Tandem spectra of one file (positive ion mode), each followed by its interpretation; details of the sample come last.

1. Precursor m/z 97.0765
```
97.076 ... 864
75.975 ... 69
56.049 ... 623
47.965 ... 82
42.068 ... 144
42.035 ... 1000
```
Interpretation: Ion formula probably C5H9N2+. Retention 7.1 min.

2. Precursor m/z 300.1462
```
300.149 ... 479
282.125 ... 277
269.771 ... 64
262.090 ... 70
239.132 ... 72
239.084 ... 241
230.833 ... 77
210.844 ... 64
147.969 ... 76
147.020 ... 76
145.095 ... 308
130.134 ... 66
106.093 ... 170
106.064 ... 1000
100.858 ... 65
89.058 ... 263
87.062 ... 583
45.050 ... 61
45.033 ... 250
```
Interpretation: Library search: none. Formula: undetermined. Small ions: 130.134 C6H16N3+, 45.033 C2H5O+. Retention 7.1 min.

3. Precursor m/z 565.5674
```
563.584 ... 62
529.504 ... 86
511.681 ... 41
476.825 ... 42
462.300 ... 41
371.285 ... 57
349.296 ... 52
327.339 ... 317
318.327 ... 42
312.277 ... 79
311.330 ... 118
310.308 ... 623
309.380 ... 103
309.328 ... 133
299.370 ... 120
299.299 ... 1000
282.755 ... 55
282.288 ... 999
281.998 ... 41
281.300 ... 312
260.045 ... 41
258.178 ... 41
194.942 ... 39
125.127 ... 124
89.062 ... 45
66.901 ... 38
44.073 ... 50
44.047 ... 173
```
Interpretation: Ion formula probably C36H73N2O2+. Much of the strong signal is not assigned to this ion. Retention 7.2 min.

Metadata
Species: Arabidopsis thaliana
Run details: method: Q-TOF positive MS/MS; genotype: transgenic line 133 (introduced gene)
Dataset: Metabolomics Workbench ST000320 - GNPS - Single treatment gene impact on Arabidopsis metabolites
